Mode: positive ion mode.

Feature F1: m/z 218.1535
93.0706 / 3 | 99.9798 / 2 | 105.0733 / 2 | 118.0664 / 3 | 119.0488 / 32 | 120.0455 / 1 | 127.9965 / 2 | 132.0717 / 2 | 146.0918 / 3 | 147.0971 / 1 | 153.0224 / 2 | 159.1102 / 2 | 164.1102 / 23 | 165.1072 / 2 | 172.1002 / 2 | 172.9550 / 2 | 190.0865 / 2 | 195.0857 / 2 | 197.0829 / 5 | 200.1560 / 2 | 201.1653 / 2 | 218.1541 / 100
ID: Tentative composition C14H20NO+. This scan alone may not settle the call. (p = 0.81). Eluted at 4.8 min.
Fragment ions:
- 93.0706 C7H9+
- 119.0488 C8H7O+ (C6H13N lost)
- 218.1541 precursor

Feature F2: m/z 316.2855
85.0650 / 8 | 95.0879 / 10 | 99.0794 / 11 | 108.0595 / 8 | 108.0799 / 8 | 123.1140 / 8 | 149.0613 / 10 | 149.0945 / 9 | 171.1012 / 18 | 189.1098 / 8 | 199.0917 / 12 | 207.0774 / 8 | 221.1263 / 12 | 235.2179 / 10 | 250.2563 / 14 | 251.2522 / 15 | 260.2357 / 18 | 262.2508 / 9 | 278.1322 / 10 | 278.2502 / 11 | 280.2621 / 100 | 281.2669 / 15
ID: Tentative composition C18H38NO3+. (p = 0.86). Eluted at 4.8 min.
Fragment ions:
- 85.0650 C5H9O+
- 99.0794 C6H11O+
- 108.0799 C7H10N+
- 171.1012 C9H15O3+
- 280.2621 C18H34NO+ (2 H2O lost)

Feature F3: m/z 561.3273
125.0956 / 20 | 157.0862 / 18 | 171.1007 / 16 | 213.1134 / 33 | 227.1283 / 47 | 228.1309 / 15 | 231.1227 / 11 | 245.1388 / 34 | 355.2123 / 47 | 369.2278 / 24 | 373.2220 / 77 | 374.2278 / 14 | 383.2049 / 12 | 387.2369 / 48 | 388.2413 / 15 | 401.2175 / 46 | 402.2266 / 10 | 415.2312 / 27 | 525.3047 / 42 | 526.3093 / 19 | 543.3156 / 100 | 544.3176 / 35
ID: Tentative composition C28H49O11+. Eluted at 4.8 min.
Fragment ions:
- 125.0956 C8H13O+
- 157.0862 C8H13O3+
- 171.1007 C9H15O3+
- 227.1283 C12H19O4+
- 231.1227 C11H19O5+
- 245.1388 C12H21O5+
- 355.2123 C19H31O6+
- 369.2278 C20H33O6+
- 373.2220 C19H33O7+
- 383.2049 C20H31O7+
- 387.2369 C20H35O7+
- 401.2175 C20H33O8+
- 415.2312 C21H35O8+
- 525.3047 C28H45O9+ (2 H2O lost)
- 543.3156 C28H47O10+ (H2O lost)

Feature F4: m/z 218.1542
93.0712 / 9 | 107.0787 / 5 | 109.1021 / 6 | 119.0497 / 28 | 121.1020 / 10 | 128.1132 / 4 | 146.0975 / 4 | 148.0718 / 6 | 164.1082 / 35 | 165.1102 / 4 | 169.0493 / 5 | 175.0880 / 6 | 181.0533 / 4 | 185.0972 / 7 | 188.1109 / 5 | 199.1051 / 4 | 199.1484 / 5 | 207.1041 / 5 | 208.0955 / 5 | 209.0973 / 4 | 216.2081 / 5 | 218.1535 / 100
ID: Ion formula C14H20NO+; adduct and structure open. This scan alone may not settle the call. Eluted at 4.8 min.

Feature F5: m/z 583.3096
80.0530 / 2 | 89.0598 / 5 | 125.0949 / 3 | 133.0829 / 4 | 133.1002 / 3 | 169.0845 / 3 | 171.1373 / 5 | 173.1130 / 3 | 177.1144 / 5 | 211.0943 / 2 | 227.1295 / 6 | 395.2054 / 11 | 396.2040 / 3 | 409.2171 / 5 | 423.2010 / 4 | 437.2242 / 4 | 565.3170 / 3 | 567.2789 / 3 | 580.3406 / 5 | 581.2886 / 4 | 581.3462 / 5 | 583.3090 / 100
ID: Ion formula C28H48NaO11+; adduct and structure open. This ion alone may not settle the call. Eluted at 4.8 min.

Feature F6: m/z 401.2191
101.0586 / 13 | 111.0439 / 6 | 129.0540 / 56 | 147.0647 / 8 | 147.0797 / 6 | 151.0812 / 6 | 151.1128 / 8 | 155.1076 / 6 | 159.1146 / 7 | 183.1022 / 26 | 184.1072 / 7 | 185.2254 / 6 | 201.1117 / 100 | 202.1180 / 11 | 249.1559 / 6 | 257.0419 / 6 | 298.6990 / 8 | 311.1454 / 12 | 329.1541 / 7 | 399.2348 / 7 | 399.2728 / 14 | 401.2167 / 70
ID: Ion formula C20H33O8+; adduct and structure open. This scan alone may not settle the call. (p = 0.95). Eluted at 4.8 min.
Fragment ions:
- 111.0439 C6H7O2+
- 129.0540 C6H9O3+
- 147.0647 C6H11O4+
- 147.0797 C10H11O+
- 183.1022 C10H15O3+
- 185.2254 C13H29+
- 201.1117 C10H17O4+
- 401.2167 precursor

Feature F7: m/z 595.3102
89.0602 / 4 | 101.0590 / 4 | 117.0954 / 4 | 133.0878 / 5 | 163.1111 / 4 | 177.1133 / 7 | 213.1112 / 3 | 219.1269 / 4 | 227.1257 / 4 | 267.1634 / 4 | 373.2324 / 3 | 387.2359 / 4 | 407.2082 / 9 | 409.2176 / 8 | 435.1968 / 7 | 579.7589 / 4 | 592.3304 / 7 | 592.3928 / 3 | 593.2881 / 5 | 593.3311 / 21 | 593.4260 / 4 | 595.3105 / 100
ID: Tentative composition C29H48NaO11+. This ion alone may not settle the call. Eluted at 4.8 min.

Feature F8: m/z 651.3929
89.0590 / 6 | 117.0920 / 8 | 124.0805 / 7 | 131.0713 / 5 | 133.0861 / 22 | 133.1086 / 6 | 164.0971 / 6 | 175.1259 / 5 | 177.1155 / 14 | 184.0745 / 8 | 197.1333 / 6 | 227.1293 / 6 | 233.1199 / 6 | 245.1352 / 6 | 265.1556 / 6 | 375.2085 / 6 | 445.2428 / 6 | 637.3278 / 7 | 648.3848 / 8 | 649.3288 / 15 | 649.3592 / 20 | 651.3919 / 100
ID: By mass alone: 133.0861 C6H13O3+, 89.0590 C4H9O2+. Often a marker: 133.0861 (polyethylene glycol unit), 89.0590 (polyethylene glycol unit); isomers are possible. Formula: undetermined. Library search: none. Eluted at 4.9 min.

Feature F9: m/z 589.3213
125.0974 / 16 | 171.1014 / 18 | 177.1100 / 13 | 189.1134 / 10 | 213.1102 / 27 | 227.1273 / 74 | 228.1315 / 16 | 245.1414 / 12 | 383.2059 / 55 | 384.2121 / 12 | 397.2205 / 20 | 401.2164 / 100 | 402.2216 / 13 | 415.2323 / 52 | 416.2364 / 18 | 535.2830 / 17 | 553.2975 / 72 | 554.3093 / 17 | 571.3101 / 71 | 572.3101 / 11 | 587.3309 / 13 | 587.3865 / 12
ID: Tentative composition C29H49O12+. Eluted at 4.9 min.
Fragment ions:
- 171.1014 C9H15O3+
- 227.1273 C12H19O4+
- 383.2059 C20H31O7+
- 397.2205 C21H33O7+
- 401.2164 C20H33O8+
- 415.2323 C21H35O8+
- 554.3093 C29H46O10+•
- 571.3101 C29H47O11+ (H2O lost)

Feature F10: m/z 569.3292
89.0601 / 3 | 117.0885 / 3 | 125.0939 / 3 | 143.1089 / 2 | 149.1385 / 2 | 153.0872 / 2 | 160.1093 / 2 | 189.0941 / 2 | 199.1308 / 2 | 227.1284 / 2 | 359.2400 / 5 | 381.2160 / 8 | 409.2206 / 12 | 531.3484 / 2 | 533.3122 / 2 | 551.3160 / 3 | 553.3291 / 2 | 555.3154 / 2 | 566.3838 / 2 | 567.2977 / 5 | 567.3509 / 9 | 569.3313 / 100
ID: Tentative composition C30H49O10+. This scan alone may not settle the call. Eluted at 4.9 min.

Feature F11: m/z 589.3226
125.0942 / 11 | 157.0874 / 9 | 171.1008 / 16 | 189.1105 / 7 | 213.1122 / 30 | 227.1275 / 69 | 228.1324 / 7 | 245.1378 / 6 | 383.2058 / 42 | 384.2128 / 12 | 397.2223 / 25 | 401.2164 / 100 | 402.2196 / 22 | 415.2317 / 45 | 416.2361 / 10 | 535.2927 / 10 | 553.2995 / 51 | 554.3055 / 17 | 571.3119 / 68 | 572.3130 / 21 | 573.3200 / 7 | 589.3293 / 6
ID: Tentative composition C29H49O12+. Eluted at 4.9 min.
Fragment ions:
- 171.1008 C9H15O3+
- 213.1122 C11H17O4+
- 227.1275 C12H19O4+
- 245.1378 C12H21O5+
- 383.2058 C20H31O7+
- 384.2128 C20H32O7+•
- 397.2223 C21H33O7+
- 401.2164 C20H33O8+
- 415.2317 C21H35O8+
- 553.2995 C29H45O10+ (2 H2O lost)
- 571.3119 C29H47O11+ (H2O lost)

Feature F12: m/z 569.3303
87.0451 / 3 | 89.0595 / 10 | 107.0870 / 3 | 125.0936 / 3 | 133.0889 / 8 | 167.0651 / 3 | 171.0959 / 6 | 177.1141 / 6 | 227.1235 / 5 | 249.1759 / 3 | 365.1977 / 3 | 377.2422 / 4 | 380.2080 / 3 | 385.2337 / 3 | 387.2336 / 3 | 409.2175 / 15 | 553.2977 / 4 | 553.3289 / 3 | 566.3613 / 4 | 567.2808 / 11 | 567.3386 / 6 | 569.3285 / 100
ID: Tentative composition C30H49O10+. This scan alone may not settle the call. Eluted at 4.9 min.

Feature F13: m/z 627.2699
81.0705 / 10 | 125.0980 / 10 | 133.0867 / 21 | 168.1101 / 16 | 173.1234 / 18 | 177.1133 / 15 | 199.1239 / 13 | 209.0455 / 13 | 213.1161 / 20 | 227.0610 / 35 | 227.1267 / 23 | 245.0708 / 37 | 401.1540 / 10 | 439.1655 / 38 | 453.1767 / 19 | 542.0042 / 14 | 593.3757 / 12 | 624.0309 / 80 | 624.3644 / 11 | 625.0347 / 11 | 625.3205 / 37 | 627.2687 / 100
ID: Tentative composition C36H39N2O8+. This ion alone may not settle the call. Eluted at 4.9 min.

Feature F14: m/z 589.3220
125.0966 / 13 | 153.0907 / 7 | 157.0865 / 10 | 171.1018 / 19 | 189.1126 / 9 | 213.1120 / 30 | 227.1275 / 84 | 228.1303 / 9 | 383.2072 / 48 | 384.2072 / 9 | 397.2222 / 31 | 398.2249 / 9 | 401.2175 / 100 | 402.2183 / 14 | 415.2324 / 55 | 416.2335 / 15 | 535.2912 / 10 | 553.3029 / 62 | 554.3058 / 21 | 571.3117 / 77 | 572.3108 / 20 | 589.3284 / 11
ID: Tentative composition C29H49O12+. Eluted at 4.9 min.
Fragment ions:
- 125.0966 C8H13O+
- 153.0907 C9H13O2+
- 157.0865 C8H13O3+
- 171.1018 C9H15O3+
- 189.1126 C9H17O4+
- 213.1120 C11H17O4+
- 227.1275 C12H19O4+
- 383.2072 C20H31O7+
- 397.2222 C21H33O7+
- 401.2175 C20H33O8+
- 415.2324 C21H35O8+
- 535.2912 C29H43O9+ (3 H2O lost)
- 571.3117 C29H47O11+ (H2O lost)

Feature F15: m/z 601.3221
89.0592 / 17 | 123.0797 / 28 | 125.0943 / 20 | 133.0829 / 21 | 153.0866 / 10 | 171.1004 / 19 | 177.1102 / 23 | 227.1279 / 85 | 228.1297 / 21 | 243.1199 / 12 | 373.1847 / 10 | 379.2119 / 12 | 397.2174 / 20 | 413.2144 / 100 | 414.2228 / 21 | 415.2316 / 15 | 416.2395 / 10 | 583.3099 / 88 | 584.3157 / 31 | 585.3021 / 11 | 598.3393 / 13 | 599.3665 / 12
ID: Ion formula C30H49O12+; adduct and structure open. This scan alone may not settle the call. (p = 0.91). Eluted at 4.9 min.
Fragment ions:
- 89.0592 C4H9O2+
- 123.0797 C8H11O+
- 171.1004 C9H15O3+
- 227.1279 C12H19O4+
- 373.1847 C18H29O8+
- 379.2119 C21H31O6+
- 414.2228 C21H34O8+•
- 415.2316 C21H35O8+
- 416.2395 C21H36O8+•
- 583.3099 C30H47O11+ (H2O lost)

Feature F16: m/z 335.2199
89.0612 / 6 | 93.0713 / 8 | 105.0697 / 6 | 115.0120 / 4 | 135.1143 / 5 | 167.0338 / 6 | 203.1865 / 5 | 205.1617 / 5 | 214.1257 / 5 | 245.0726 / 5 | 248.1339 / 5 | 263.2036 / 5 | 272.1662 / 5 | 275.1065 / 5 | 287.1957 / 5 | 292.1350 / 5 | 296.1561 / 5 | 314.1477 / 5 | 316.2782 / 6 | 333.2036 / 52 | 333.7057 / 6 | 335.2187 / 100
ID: Tentative composition C18H32NaO4+. Eluted at 5.0 min.

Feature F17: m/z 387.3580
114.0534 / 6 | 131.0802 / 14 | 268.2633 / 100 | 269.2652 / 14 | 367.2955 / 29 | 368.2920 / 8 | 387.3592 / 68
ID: Tentative composition C22H47N2O3+. This scan alone may not settle the call. (p = 0.82). Eluted at 5.0 min.
Fragment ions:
- 268.2633 C17H34NO+
- 387.3592 precursor

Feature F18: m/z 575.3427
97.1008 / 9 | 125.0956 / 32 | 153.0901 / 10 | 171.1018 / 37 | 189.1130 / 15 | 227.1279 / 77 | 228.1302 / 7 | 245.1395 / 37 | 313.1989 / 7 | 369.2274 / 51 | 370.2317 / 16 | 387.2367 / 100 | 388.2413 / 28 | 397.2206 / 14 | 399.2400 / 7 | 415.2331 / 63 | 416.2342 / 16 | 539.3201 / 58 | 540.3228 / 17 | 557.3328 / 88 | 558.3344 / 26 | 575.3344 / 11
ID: Tentative composition C29H51O11+. Eluted at 5.0 min.
Fragment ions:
- 97.1008 C7H13+
- 125.0956 C8H13O+
- 153.0901 C9H13O2+
- 171.1018 C9H15O3+
- 227.1279 C12H19O4+
- 369.2274 C20H33O6+
- 387.2367 C20H35O7+
- 397.2206 C21H33O7+
- 415.2331 C21H35O8+
- 539.3201 C29H47O9+ (2 H2O lost)
- 557.3328 C29H49O10+ (H2O lost)

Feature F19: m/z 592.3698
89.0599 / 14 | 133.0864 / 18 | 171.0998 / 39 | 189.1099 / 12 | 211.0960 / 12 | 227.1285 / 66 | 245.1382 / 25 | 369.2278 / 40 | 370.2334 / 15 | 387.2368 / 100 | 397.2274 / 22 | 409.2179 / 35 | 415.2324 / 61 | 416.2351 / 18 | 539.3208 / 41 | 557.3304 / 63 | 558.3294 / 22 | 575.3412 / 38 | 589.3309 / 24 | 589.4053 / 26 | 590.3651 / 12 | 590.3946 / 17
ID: Tentative composition C29H54NO11+. Eluted at 5.0 min.
Fragment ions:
- 89.0599 C4H9O2+
- 133.0864 C6H13O3+
- 211.0960 C11H15O4+
- 227.1285 C12H19O4+
- 245.1382 C12H21O5+
- 369.2278 C20H33O6+
- 387.2368 C20H35O7+
- 415.2324 C21H35O8+
- 539.3208 C29H47O9+ (2 H2O + NH3 lost)
- 557.3304 C29H49O10+ (H2O + NH3 lost)
- 575.3412 C29H51O11+ (NH3 lost)

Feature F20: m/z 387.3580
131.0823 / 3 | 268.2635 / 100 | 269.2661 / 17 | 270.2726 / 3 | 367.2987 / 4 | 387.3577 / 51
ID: Tentative composition C22H47N2O3+. This scan alone may not settle the call. (p = 0.82). Eluted at 5.0 min.
Fragment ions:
- 268.2635 C17H34NO+
- 387.3577 precursor

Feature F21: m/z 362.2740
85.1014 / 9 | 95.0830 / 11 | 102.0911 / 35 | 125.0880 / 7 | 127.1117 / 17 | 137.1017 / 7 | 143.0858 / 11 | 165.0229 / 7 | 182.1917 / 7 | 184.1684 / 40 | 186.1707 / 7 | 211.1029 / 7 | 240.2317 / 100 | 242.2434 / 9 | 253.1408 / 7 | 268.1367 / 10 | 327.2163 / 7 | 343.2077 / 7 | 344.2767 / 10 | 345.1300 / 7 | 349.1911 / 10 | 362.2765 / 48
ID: By mass alone: 143.0858 C11H11+, 127.1117 C8H15O+, 102.0911 C5H12NO+, 85.1014 C6H13+. Formula: undetermined. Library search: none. Eluted at 5.0 min.

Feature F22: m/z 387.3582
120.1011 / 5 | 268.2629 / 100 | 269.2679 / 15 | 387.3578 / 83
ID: Likely CCCCCCCCCCCCCC(=O)NCCC[N+](C)(C)CC(O)CO or a close isomer (C22H47N2O3, [M]+). (p = 0.79). Eluted at 5.0 min.
Ranked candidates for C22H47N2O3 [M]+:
- 0.79 CCCCCCCCCCCCCC(=O)NCCC[N+](C)(C)CC(O)CO
- 0.21 not listed
Fragment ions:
- 120.1011 C5H14NO2+
- 268.2629 C17H34NO+
- 387.3578 precursor
